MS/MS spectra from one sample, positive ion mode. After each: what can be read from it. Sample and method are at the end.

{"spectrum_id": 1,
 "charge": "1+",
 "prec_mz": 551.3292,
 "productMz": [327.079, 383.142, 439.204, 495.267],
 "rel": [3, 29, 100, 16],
 "ion": ["", "C22H24O4P+", "C26H32O4P+", "C30H40O4P+ loss of C4H8"]}
Assignment: [M+H]+ of C34H47O4P; best candidate, uncertain: bis(2,4-ditert-butylphenyl) phenyl phosphate, CC(C)(C)c1ccc(OP(=O)(Oc2ccccc2)Oc2ccc(C(C)(C)C)cc2C(C)(C)C)c(C(C)(C)C)c1. Estimated probability 0.55. Retention 910 s.
Possible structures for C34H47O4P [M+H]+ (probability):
- bis(2,4-ditert-butylphenyl) phenyl phosphate, CC(C)(C)c1ccc(OP(=O)(Oc2ccccc2)Oc2ccc(C(C)(C)C)cc2C(C)(C)C)c(C(C)(C)C)c1 55%
- none of these 45%

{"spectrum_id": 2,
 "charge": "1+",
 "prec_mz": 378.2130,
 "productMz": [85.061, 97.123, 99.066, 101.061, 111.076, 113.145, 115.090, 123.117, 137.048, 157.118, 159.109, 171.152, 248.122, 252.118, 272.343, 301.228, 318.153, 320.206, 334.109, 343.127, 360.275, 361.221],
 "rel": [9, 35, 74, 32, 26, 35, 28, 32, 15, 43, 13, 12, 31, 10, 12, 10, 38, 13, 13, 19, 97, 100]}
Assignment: By mass alone: 123.117 C9H15+, 101.061 C5H9O2+. Retention 914 s.

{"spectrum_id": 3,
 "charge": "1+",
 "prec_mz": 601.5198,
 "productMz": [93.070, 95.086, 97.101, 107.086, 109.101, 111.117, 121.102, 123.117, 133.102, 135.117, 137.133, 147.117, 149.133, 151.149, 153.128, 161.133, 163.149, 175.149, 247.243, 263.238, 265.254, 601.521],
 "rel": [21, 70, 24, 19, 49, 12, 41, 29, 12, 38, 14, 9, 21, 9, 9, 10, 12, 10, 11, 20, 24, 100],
 "ion": ["C7H9+", "C7H11+", "C7H13+", "C8H11+", "C8H13+", "C8H15+", "C9H13+", "C9H15+", "C10H13+", "C10H15+", "C10H17+", "C11H15+", "C11H17+", "C11H19+", "C10H17O+", "C12H17+", "C12H19+", "C13H19+", "C18H31+", "C18H31O+", "C18H33O+", "C39H69O4+ precursor"]}
Assignment: Ion C39H69O4+, likely [M+H-H2O]+ of C39H70O5; structure open. Estimated probability 0.84. Retention 926 s.

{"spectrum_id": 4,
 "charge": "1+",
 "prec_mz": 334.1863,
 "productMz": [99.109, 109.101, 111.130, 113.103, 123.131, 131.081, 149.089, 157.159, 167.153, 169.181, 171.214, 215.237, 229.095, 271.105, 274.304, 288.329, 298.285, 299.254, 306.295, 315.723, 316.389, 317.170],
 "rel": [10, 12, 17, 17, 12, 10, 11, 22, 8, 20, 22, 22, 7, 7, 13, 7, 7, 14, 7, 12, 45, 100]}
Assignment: Best ion formula, uncertain: C15H28NO7+. A better scan would help confirm this. Some main peaks are unassigned, so the spectrum may be mixed. Retention 936 s.

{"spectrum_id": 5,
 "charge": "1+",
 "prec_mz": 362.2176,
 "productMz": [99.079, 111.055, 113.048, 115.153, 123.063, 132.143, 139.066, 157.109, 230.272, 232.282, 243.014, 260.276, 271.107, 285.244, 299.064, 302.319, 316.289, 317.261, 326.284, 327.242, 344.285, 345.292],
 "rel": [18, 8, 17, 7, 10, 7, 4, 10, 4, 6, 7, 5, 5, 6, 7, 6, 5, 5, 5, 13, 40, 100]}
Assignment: The ion is C17H32NO7+. A better scan would help confirm this. Some main peaks are unassigned, so the spectrum may be mixed. Retention 943 s.

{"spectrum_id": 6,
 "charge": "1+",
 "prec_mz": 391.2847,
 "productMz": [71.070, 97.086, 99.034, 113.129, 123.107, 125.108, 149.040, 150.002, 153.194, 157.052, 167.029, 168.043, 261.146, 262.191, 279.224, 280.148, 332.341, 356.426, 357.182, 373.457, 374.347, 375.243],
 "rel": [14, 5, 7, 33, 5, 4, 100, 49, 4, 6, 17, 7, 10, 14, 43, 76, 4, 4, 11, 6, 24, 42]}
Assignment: Best ion formula, uncertain: C24H39O4+. A better scan would help confirm this. Some main peaks are unassigned, so the spectrum may be mixed. Retention 944 s.

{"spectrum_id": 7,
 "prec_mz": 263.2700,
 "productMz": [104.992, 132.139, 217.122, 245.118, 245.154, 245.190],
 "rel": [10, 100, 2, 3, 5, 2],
 "ion": ["", "C7H18NO+", "", "", "", ""]}
Assignment: Best ion formula, uncertain: C14H35N2O2+. Estimated probability 0.74. Retention 944 s.

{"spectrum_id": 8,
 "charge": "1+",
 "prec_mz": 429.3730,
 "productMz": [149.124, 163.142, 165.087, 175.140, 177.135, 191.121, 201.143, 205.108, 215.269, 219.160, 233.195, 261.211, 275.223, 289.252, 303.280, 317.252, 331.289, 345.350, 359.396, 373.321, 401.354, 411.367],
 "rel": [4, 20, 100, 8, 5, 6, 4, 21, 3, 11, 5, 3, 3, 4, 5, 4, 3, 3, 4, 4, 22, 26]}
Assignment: The ion is C29H49O2+. A better scan would help confirm this. Some main peaks are unassigned, so the spectrum may be mixed. Retention 959 s.

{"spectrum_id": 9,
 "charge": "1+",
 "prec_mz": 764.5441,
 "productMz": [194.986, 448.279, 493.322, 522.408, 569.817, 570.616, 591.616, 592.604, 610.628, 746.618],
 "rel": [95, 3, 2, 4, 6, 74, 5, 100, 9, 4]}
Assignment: Best ion formula, uncertain: C40H79NO10P+. A better scan would help confirm this. Retention 964 s.

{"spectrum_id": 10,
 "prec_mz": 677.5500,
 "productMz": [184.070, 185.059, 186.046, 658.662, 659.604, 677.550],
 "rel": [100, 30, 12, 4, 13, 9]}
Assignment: Reads as inorganic or metal-containing ion. A better scan would help confirm this. Estimated probability 0.76. Retention 966 s.

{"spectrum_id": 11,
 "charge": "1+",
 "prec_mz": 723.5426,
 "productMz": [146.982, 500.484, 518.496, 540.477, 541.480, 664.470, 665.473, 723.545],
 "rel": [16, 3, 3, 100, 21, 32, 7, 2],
 "ion": ["C2H5NaO4P+", "", "", "", "", "C36H68NNaO6P+ loss of C3H9N", "", "C39H77N2NaO6P+ precursor"]}
Assignment: A weak lead: SM 34:2;O2, C39H77N2O6P, [M+Na]+. Estimated probability 0.53. Retention 975 s.

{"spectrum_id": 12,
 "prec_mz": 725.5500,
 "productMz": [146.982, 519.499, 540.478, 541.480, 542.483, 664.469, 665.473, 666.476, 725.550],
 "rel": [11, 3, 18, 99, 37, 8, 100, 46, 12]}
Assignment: Best ion formula, uncertain: C39H77N2NaO6P+. The selected precursor is its M+2 isotope peak. Estimated probability 0.76. Retention 980 s.

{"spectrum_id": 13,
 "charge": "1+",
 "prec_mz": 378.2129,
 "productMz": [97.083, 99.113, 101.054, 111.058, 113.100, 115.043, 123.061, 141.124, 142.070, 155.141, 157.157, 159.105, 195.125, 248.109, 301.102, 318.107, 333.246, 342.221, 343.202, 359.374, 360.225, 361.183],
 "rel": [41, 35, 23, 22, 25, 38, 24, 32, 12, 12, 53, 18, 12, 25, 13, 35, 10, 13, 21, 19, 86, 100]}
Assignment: Unknown. Retention 991 s.

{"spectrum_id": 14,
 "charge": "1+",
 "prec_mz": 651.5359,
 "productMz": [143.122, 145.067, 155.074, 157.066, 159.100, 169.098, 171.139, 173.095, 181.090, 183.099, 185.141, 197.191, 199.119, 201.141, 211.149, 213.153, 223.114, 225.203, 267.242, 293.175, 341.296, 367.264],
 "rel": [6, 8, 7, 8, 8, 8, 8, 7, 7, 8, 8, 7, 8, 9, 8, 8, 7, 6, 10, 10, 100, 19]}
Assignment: Best ion formula, uncertain: C43H71O4+. A better scan would help confirm this. Retention 998 s.

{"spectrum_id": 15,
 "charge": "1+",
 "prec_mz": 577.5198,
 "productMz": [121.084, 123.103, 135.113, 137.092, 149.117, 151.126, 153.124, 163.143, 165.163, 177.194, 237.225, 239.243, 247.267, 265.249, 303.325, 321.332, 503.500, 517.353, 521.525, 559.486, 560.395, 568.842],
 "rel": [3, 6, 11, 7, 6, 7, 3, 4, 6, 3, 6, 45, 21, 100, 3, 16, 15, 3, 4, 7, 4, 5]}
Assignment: The ion is C37H69O4+. A better scan would help confirm this. Retention 1002 s.

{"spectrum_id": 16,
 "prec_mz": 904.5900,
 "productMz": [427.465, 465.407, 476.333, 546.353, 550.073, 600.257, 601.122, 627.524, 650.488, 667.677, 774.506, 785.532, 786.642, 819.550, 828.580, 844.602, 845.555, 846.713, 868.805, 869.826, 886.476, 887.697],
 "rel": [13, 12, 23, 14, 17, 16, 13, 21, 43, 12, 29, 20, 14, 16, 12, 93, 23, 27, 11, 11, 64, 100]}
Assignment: Best ion formula, uncertain: C47H87NO13P+. A better scan would help confirm this. Retention 1018 s.

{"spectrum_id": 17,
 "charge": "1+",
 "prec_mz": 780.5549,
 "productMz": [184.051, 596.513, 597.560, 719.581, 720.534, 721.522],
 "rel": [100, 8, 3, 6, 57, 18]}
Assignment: Best ion formula, uncertain: C44H79NO8P+. Retention 1021 s.

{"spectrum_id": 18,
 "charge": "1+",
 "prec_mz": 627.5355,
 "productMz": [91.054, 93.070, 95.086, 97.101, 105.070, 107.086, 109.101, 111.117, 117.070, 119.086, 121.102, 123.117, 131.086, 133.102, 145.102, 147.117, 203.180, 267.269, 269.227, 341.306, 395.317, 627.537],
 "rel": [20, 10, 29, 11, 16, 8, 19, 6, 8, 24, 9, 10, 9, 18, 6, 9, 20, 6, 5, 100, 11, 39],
 "ion": ["C7H7+", "C7H9+", "C7H11+", "C7H13+", "C8H9+", "C8H11+", "C8H13+", "C8H15+", "C9H9+", "C9H11+", "C9H13+", "C9H15+", "C10H11+", "C10H13+", "C11H13+", "C11H15+", "C15H23+", "C18H35O+", "C20H29+", "C21H41O3+", "C24H43O4+", "C41H71O4+ precursor"]}
Assignment: Best ion formula, uncertain: C41H71O4+. Retention 1024 s.

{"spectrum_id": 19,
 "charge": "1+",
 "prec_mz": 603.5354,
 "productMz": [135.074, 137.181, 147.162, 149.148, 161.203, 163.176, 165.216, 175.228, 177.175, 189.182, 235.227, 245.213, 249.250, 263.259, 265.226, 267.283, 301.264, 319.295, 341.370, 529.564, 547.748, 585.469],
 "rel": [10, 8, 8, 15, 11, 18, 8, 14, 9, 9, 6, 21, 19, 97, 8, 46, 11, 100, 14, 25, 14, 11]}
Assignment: Best ion formula, uncertain: C39H71O4+. Retention 1045 s.

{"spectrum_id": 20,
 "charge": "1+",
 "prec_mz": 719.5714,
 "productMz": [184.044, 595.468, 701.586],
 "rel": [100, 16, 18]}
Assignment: Probably SM 34:1;O3, C39H79N2O7P, as [M+H]+. A better scan would help confirm this. Estimated probability 0.77. Retention 1049 s.

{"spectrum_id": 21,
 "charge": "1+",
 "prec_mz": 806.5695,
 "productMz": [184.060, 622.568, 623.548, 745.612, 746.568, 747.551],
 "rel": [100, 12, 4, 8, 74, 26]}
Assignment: Best ion formula, uncertain: C46H81NO8P+. Retention 1058 s.

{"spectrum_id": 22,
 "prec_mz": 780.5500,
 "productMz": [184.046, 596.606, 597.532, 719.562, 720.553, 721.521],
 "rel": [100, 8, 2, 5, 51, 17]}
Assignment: Best ion formula, uncertain: C44H79NO8P+. Retention 1061 s.

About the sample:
Organism or sample type: Homo sapiens
MS platform: LTQ Velos ETD
Sample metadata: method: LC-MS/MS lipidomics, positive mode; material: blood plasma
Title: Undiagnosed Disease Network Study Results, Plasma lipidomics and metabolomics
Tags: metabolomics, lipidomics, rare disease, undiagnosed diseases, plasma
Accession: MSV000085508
